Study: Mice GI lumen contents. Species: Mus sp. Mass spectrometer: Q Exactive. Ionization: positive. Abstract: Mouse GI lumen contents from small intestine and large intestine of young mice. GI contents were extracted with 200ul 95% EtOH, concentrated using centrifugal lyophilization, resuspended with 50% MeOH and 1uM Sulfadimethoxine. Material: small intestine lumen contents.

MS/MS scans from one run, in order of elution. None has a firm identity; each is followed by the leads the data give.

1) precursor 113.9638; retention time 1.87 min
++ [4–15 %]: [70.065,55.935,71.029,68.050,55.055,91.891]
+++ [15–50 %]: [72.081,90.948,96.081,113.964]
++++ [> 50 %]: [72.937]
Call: Reads as iron adduct ion (FeC2H4NO+).

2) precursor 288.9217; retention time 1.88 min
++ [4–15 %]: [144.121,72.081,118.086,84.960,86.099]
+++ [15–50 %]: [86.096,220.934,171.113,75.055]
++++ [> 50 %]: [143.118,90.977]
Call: Reads as inorganic or metal-containing ion. A better scan would help confirm this.

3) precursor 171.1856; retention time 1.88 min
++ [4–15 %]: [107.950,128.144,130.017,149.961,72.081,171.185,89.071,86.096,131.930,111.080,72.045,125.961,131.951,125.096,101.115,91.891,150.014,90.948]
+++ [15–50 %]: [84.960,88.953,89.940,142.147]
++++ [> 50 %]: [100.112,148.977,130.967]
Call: Ion C10H23N2+, likely [M+H]+ of C10H22N2; structure open. Some main peaks are unassigned, so the spectrum may be mixed.

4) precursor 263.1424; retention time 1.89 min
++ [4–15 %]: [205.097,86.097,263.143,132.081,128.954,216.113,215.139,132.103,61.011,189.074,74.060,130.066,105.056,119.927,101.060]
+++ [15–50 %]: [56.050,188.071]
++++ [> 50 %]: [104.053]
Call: Ion C11H23N2O3S+, likely [M+H]+ of C11H22N2O3S; structure open. Class: Carboxylic acids and derivatives.
Possible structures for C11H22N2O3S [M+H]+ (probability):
- 30% methionylisoleucine, CCC(C)C(NC(=O)C(N)CCSC)C(=O)O
- 17% Met-Leu, CSCCC(N)C(=O)NC(CC(C)C)C(=O)O
- 53% not listed

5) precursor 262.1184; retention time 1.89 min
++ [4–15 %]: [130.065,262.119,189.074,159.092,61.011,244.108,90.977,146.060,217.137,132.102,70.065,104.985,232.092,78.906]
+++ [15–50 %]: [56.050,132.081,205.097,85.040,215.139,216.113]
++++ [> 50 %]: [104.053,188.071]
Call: Precursor loses CH2O2 to 216.113. Composition C13H16N3O3+; not identified further. Class: Carboxylic acids and derivatives.

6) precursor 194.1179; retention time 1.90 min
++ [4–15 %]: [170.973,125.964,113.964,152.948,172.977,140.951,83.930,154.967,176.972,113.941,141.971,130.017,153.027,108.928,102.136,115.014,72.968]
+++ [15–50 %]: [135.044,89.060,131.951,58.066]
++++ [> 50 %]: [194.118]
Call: Precursor loses C3H9N to 135.044. Main product ions: 135.044 C8H7O2+, 58.066 C3H8N+. Best ion formula, uncertain: C11H16NO2+.

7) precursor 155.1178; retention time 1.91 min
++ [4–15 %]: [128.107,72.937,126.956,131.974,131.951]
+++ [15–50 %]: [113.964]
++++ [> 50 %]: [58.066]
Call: Precursor loses HCN to 128.107. Peaks explained: 128.107 C7H14NO+, 58.066 C3H8N+. Ion C8H15N2O+, likely [M+H]+ of C8H14N2O; structure open.
Possible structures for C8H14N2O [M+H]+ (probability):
- 9% N-(2-cyanopropan-2-yl)-2-methylpropanamide, CC(C)C(=O)NC(C)(C)C#N
- 7% N-(1-cyanopropyl)butanamide, CCCC(=O)NC(C#N)CC
- 6% N-(1-cyanopropyl)-2-methylpropanamide, CCC(C#N)NC(=O)C(C)C
- 78% not listed

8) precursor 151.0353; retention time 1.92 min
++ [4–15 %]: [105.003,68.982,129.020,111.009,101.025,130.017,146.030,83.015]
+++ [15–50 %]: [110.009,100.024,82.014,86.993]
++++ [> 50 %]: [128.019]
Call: Reads as magnesium adduct ion (MgC5H7N2O2+).

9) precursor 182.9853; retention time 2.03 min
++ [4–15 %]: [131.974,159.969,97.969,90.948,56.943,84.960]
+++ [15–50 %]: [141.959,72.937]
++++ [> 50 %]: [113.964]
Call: Reads as inorganic or metal-containing ion.

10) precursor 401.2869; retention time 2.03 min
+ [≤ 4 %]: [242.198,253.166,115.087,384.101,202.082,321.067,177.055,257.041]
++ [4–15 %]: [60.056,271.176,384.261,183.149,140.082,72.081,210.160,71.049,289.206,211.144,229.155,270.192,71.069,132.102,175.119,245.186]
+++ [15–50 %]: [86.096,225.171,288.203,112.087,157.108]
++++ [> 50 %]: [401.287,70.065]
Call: Precursor loses NH3 to 384.261. Main product ions: 288.203 C12H26N5O3+, 225.171 C11H21N4O+, 86.096 C5H12N+, 70.065 C4H8N+. Ion C18H37N6O4+, likely [M+H]+ of C18H36N6O4; structure open. Class: Polypeptides.
Possible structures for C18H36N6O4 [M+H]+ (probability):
- 8% Arg-Ile-Ile, CCC(C)C(NC(=O)C(NC(=O)C(N)CCCN=C(N)N)C(C)CC)C(=O)O
- 4% Arg-Ile-Leu, CCC(C)C(NC(=O)C(N)CCCN=C(N)N)C(=O)NC(CC(C)C)C(=O)O
- 4% Arg-Leu-Ile, CCC(C)C(NC(=O)C(CC(C)C)NC(=O)C(N)CCCN=C(N)N)C(=O)O
- 84% not listed

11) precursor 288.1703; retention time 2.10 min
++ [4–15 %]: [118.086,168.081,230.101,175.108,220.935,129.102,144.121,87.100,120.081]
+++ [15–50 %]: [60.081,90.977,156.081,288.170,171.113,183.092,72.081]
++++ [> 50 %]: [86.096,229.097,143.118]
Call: Precursor loses C3H9N to 229.097. Best ion formula, uncertain: C16H22N3O2+. This ion alone may not settle the call.

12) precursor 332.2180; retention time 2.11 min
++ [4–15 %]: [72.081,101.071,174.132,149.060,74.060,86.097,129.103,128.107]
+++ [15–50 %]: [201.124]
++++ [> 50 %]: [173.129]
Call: Fragments: 201.124 C9H17N2O3+, 173.129 C8H17N2O2+, 72.081 C4H10N+. Ion C15H30N3O5+, likely [M+H]+ of C15H29N3O5; structure open.
Possible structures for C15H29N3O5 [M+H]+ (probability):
- 21% Thr-Val-Leu, CC(C)CC(NC(=O)C(NC(=O)C(N)C(C)O)C(C)C)C(=O)O
- 9% Thr-Val-Ile, CCC(C)C(NC(=O)C(NC(=O)C(N)C(C)O)C(C)C)C(=O)O
- 70% not listed

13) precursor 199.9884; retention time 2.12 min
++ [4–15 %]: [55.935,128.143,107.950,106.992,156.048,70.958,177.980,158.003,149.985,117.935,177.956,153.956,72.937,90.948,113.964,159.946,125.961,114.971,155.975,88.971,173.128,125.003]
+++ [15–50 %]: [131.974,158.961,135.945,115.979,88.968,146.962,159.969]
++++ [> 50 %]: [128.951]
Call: Reads as inorganic or metal-containing ion.

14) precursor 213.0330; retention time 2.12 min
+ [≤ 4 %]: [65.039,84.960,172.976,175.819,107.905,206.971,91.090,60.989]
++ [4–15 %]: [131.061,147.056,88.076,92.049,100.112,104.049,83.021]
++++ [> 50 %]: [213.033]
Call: Ion C8H9N2O3S+, likely [M+H]+ of C8H8N2O3S; structure open. A better scan would help confirm this.
Possible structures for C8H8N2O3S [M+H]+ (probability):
- 44% 1-methylbenzimidazole-2-sulfonic acid, Cn1c(S(=O)(=O)O)nc2ccccc21
- 3% 1H-benzimidazol-2-ylmethanesulfonic acid, O=S(=O)(O)Cc1nc2ccccc2[nH]1
- 53% not listed

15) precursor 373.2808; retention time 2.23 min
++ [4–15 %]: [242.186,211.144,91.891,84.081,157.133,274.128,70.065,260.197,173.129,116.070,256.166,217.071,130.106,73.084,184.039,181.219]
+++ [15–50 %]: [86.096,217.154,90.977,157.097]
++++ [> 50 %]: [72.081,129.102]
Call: Ion C18H37N4O4+, likely [M+H]+ of C18H36N4O4; structure open.

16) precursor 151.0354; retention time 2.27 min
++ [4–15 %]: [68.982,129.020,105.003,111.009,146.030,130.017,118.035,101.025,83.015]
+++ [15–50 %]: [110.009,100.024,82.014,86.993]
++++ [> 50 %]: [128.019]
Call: Reads as magnesium adduct ion (MgC5H7N2O2+).
